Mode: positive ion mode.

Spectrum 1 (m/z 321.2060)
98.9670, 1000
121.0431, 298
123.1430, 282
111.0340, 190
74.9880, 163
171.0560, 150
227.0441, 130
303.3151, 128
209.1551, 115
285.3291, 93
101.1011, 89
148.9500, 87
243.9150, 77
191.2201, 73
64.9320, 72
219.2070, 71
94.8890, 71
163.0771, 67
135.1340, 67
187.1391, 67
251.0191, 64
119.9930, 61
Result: Best ion formula, uncertain: C19H29O4+. A better scan would help confirm this. Much of the strong signal is not assigned to this ion. Observed at 1.0 min.

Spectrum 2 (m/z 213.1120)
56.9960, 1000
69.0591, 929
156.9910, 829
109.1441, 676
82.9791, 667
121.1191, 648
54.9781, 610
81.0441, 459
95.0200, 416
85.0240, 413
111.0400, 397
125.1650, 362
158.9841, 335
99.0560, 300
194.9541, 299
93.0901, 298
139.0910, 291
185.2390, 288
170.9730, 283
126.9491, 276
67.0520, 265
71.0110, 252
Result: Best ion formula, uncertain: C11H17O4+. This spectrum alone may not be enough to confirm it. Much of the strong signal is not assigned to this ion. Observed at 1.0 min.

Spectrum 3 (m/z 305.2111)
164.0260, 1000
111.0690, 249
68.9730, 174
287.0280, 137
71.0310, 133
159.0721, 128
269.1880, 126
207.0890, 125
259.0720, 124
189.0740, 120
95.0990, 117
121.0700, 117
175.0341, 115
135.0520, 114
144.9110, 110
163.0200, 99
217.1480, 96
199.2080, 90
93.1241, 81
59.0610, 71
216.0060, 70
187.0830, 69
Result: Best ion formula, uncertain: C19H29O3+. Much of the strong signal is not assigned to this ion. Observed at 1.0 min.

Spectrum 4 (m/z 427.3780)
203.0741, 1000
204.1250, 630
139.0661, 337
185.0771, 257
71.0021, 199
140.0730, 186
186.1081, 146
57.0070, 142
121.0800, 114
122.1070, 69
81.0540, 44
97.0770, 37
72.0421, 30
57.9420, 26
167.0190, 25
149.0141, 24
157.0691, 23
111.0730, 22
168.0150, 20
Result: The ion is C26H51O4+. A better scan would help confirm this. Much of the strong signal is not assigned to this ion. Observed at 1.0 min.

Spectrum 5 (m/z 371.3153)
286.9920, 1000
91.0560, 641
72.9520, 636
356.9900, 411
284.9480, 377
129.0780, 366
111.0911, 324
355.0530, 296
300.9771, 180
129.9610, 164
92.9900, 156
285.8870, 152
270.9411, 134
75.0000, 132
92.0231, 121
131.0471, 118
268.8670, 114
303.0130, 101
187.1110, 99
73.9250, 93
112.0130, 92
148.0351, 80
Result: Best ion formula, uncertain: C22H43O4+. A better scan would help confirm this. Much of the strong signal is not assigned to this ion. Observed at 1.0 min.

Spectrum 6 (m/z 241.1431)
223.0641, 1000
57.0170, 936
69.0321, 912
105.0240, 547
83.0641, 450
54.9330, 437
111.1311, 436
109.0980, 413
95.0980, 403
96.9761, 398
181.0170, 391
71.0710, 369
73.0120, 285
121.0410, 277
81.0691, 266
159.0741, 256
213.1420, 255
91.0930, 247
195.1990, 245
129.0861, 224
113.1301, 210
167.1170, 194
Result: Unknown. Observed at 1.0 min.

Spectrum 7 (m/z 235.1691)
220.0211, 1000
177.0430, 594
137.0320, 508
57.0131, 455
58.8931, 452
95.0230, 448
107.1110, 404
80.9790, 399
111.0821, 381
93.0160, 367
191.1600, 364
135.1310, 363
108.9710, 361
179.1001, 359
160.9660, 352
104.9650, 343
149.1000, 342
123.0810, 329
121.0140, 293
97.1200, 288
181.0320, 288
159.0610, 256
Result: Best ion formula, uncertain: C15H23O2+. A better scan would help confirm this. Much of the strong signal is not assigned to this ion. Observed at 1.0 min.

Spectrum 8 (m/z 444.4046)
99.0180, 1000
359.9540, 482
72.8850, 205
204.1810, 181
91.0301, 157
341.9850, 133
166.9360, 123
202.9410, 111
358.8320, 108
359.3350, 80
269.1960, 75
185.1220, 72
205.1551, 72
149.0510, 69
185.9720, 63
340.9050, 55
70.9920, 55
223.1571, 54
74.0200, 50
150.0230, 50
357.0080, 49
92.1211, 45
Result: Best ion formula, uncertain: C26H54NO4+. Much of the strong signal is not assigned to this ion. Observed at 1.0 min.

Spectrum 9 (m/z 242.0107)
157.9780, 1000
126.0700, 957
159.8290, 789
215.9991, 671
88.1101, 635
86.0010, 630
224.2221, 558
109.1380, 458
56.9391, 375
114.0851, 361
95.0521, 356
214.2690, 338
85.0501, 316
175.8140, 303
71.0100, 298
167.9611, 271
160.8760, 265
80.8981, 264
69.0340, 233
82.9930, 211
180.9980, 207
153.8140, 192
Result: Not annotated. Observed at 1.0 min.

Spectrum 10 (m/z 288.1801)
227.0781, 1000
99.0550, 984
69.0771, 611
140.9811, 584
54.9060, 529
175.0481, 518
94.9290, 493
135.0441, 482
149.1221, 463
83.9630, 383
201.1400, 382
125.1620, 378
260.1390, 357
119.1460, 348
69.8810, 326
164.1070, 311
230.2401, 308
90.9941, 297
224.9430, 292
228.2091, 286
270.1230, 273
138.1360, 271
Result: Not annotated. Observed at 1.0 min.

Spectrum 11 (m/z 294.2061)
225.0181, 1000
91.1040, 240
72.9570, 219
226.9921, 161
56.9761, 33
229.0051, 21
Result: Best ion formula, uncertain: C17H28NO3+. Much of the strong signal is not assigned to this ion. Observed at 1.0 min.

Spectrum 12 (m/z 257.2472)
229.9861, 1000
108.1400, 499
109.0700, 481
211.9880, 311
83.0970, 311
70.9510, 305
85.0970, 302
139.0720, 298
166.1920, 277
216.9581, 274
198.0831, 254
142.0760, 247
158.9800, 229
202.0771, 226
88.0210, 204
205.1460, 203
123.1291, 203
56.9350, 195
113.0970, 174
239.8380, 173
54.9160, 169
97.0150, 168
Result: Best ion formula, uncertain: C16H33O2+. This ion alone may not settle the call. Much of the strong signal is not assigned to this ion. Observed at 1.0 min.

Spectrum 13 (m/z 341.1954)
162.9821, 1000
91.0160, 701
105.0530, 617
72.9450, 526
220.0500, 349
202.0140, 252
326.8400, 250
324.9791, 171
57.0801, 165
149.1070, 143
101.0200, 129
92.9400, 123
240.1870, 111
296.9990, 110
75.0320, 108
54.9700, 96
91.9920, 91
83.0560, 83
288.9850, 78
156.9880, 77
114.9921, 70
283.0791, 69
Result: Unassigned. Observed at 1.0 min.

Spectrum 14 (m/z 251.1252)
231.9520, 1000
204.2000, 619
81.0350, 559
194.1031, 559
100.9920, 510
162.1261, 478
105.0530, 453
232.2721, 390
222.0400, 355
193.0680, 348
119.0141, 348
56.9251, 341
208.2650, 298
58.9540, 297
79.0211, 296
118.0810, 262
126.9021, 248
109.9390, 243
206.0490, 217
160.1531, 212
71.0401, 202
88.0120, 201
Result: Best ion formula, uncertain: C12H20NaO4+. A better scan would help confirm this. Much of the strong signal is not assigned to this ion. Observed at 1.0 min.

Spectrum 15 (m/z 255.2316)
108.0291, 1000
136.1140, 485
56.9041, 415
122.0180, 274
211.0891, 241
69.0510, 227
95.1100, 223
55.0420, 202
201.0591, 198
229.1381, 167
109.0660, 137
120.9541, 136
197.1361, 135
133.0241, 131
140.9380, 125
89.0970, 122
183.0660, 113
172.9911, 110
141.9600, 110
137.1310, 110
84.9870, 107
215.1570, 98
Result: Not annotated. Observed at 1.0 min.

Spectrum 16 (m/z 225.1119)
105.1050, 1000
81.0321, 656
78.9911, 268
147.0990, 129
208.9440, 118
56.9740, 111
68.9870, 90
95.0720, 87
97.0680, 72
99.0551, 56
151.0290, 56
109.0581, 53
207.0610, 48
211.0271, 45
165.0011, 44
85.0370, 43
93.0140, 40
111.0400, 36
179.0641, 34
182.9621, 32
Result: The ion is C12H17O4+. A better scan would help confirm this. Observed at 1.0 min.

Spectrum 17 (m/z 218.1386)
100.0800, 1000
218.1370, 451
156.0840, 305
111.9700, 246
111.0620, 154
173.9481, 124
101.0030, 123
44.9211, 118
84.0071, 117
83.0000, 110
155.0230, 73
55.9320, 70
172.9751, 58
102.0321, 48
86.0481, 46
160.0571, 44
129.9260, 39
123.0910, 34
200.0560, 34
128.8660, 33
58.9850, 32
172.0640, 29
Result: Best ion formula, uncertain: C10H20NO4+. Much of the strong signal is not assigned to this ion. Observed at 1.0 min.

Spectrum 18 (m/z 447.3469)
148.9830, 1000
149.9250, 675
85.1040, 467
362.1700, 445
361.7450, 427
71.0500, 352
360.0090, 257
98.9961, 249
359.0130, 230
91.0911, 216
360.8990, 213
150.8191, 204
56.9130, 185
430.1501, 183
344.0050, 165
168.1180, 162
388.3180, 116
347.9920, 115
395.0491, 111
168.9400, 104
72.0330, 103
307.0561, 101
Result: Best ion formula, uncertain: C28H47O4+. Much of the strong signal is not assigned to this ion. Observed at 1.0 min.

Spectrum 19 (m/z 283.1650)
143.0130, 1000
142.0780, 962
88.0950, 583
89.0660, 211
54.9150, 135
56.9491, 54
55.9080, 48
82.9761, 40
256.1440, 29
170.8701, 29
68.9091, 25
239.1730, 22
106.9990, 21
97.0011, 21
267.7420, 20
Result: Best ion formula, uncertain: C14H23N2O4+. A better scan would help confirm this. Estimated probability 0.73. Observed at 1.0 min.
Annotated peaks: 142.0780 C11H10+•
Structure candidates for C7H11NO2 [2M+H]+, most likely first: 1-morpholin-4-ylprop-2-en-1-one, C=CC(=O)N1CCOCC1, p=24%; other, p=76%

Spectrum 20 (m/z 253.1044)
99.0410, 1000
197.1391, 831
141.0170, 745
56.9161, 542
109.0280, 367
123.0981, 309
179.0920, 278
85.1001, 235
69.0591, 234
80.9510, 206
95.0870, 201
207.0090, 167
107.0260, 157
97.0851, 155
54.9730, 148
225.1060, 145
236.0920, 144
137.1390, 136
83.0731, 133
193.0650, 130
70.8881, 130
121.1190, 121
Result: Unknown. Observed at 1.0 min.

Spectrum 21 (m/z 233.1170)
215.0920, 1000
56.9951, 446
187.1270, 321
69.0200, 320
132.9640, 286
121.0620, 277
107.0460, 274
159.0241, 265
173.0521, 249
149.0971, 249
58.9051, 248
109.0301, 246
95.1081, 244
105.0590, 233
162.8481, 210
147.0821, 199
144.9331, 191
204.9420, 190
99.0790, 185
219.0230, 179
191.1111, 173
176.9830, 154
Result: Best ion formula, uncertain: C14H17O3+. This ion alone may not settle the call. Much of the strong signal is not assigned to this ion. Observed at 1.0 min.

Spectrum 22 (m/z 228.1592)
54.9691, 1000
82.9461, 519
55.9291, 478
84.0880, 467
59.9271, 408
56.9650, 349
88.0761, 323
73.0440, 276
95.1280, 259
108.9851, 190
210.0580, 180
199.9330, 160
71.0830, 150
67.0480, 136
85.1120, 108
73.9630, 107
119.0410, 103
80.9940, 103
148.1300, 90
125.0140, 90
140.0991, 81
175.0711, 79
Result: Best ion formula, uncertain: C12H22NO3+. This ion alone may not settle the call. Observed at 1.0 min.

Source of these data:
Organism: Homo sapiens
MS platform: Orbitrap Eclipse
Study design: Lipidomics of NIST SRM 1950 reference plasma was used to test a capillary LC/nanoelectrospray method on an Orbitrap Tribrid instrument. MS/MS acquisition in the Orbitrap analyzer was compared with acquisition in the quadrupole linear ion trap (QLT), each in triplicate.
Sample metadata: method: MS/MS in quadrupole linear ion trap; material: plasma (NIST SRM 1950 reference material)
Study: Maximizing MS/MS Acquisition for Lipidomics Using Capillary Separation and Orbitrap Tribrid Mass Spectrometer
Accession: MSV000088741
